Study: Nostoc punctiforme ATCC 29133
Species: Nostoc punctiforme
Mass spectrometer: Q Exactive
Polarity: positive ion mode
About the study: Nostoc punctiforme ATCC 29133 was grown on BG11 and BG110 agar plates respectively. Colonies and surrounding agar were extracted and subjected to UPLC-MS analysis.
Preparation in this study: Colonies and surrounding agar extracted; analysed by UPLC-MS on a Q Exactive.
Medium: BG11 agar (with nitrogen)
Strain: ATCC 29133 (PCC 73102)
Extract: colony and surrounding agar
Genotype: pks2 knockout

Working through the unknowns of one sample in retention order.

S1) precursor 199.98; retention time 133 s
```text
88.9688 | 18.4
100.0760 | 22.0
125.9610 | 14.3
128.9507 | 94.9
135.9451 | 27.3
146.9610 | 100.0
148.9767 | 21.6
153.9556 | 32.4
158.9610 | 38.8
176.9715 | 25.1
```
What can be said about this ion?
Reads as inorganic or metal-containing ion.

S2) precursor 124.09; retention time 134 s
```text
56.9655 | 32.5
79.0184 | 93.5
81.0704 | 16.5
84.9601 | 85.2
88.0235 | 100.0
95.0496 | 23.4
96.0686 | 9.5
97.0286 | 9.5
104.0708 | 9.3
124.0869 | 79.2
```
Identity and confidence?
Fragments with one fitting formula: 95.0496 C6H7O+, 81.0704 C6H9+.

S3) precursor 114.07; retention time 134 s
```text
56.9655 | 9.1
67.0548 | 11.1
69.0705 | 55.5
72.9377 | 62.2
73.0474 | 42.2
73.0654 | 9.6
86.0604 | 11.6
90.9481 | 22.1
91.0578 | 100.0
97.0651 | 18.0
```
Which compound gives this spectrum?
Fragments with one fitting formula: 73.0654 C4H9O+, 69.0705 C5H9+, 67.0548 C5H7+.

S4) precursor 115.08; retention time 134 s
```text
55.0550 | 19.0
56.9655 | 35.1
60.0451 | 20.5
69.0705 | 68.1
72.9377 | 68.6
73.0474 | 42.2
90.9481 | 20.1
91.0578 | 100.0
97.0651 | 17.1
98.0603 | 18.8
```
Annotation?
Unknown.

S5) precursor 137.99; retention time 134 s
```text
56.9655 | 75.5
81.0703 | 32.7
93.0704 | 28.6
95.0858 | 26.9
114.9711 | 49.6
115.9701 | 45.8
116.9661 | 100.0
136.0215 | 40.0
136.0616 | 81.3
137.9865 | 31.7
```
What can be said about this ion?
Unknown.

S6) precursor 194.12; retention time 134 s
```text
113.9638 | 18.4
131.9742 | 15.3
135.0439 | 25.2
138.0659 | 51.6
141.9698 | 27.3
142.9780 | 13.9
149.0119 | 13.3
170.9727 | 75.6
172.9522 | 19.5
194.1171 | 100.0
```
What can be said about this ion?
Not annotated.

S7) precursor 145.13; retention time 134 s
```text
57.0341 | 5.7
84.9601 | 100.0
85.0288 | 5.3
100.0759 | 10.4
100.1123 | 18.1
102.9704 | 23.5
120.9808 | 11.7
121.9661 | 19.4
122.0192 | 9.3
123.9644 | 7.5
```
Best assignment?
Unknown.

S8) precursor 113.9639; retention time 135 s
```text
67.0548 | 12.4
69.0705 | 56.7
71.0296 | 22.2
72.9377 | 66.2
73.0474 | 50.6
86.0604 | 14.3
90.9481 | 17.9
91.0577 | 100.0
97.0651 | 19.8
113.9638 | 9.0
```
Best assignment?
Unassigned.

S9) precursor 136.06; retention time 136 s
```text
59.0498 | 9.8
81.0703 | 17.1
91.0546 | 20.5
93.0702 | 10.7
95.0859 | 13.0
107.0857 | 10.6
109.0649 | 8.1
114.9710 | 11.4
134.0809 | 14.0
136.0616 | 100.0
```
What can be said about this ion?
Unknown.

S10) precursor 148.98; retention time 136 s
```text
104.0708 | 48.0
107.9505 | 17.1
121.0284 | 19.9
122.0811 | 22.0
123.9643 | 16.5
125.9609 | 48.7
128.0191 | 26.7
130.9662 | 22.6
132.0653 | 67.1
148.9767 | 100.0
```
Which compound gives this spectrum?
Unassigned.

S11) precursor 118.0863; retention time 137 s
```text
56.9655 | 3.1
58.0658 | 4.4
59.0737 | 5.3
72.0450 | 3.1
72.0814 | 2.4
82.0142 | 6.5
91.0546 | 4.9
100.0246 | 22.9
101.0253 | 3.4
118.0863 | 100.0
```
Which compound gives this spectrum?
Fragments with one fitting formula: 72.0814 C4H10N+, 72.0450 C3H6NO+, 58.0658 C3H8N+.

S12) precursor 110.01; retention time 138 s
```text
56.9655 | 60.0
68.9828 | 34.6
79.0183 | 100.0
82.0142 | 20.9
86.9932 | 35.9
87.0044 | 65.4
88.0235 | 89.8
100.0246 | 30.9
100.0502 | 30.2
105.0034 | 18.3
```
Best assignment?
No annotation.

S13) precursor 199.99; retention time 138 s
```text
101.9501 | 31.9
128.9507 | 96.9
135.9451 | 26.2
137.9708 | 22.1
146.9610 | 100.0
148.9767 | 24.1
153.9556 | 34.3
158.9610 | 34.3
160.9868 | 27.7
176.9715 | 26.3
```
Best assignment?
Reads as inorganic or metal-containing ion.

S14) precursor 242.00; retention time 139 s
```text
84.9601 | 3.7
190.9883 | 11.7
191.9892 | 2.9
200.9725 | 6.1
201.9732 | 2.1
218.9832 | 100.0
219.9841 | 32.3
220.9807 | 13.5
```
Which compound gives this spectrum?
Reads as inorganic or metal-containing ion.

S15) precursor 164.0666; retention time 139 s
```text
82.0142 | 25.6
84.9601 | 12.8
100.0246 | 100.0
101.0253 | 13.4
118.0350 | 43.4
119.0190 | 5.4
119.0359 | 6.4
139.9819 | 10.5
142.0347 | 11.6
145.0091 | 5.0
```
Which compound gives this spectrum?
Probably not a sample metabolite as such: magnesium adduct ion, MgC6H10N3O+.

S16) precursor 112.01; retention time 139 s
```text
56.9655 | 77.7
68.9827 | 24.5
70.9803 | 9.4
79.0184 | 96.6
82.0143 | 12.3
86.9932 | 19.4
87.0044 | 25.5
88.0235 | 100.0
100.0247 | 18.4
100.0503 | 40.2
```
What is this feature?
No annotation.

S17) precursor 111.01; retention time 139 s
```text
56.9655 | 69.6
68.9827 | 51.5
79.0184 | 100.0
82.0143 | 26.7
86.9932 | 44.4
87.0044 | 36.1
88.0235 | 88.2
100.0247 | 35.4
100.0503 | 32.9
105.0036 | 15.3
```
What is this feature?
Fragments with one fitting formula: 79.0184 C5H3O+.

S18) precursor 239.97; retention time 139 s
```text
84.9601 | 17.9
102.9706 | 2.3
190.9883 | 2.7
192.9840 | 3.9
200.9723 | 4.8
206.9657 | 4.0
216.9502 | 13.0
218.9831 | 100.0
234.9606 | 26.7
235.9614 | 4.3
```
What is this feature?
Reads as inorganic or metal-containing ion.

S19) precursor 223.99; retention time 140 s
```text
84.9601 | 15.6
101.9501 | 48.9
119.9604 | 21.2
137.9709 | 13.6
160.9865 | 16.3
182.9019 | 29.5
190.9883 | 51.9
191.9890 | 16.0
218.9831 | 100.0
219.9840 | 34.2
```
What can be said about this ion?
Reads as inorganic or metal-containing ion.

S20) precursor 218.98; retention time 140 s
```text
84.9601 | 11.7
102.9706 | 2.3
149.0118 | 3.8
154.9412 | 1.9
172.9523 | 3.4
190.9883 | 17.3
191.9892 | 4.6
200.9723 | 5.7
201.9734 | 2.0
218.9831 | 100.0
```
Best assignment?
Reads as inorganic or metal-containing ion.

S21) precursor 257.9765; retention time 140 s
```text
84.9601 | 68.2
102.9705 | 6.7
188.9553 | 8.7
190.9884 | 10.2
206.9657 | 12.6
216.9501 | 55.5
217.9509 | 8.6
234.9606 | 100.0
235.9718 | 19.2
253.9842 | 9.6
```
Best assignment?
Reads as inorganic or metal-containing ion.

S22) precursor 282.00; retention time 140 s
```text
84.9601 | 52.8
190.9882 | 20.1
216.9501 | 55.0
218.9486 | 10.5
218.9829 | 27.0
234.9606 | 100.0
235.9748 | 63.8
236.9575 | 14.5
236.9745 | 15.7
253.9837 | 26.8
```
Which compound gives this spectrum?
Reads as inorganic or metal-containing ion.

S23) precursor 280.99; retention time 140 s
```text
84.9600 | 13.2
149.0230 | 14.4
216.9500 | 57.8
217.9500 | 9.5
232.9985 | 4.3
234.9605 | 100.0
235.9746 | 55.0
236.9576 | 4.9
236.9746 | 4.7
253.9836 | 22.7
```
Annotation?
Reads as inorganic or metal-containing ion.

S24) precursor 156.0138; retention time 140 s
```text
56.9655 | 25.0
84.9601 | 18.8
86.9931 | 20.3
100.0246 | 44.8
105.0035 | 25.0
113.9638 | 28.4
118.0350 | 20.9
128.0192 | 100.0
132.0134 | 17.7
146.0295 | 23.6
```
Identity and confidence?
No confident match or formula.

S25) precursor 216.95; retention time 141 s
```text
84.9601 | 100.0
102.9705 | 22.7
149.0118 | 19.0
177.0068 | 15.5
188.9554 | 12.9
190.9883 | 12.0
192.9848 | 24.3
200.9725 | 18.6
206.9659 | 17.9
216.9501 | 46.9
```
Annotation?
Reads as inorganic or metal-containing ion.

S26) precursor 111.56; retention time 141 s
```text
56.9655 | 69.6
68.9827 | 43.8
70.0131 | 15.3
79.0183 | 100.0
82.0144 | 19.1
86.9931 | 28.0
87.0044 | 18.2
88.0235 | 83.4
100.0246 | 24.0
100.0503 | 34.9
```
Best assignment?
No annotation.

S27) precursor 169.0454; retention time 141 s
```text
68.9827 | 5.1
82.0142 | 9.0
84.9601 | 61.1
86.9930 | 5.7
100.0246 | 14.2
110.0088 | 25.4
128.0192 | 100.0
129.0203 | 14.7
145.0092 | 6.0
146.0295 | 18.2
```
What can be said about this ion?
Probably not a sample metabolite as such: magnesium adduct ion, MgC5H9N2O3+.

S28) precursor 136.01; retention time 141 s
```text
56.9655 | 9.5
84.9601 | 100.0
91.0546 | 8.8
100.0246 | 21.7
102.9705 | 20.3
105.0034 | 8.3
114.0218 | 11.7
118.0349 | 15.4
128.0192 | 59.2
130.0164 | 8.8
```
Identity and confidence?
No annotation.

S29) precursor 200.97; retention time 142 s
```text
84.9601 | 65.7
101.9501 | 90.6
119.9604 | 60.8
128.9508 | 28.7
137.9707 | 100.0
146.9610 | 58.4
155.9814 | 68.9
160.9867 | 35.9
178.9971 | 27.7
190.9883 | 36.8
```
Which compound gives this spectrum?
Reads as inorganic or metal-containing ion.

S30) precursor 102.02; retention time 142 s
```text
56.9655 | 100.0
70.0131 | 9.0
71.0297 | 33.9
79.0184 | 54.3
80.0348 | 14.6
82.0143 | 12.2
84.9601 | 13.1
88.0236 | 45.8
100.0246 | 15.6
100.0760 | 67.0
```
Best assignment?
No confident match or formula.

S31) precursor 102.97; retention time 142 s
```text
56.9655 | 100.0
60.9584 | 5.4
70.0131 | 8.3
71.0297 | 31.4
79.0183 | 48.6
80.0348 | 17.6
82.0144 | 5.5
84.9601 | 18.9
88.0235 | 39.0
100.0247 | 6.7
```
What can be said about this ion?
Probably not a sample metabolite as such: calcium adduct ion, CaC2H2NNa+.

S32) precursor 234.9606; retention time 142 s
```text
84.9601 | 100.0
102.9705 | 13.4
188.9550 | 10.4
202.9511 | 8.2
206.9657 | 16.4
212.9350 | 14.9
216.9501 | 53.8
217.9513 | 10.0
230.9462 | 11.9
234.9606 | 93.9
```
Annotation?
Reads as inorganic or metal-containing ion.

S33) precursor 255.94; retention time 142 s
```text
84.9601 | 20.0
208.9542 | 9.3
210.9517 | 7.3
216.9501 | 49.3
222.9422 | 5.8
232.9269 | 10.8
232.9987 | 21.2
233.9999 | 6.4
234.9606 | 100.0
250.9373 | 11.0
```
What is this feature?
Reads as inorganic or metal-containing ion.

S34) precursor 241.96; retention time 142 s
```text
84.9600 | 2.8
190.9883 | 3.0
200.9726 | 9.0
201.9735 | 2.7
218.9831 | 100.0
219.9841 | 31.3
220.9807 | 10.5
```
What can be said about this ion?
Reads as inorganic or metal-containing ion.
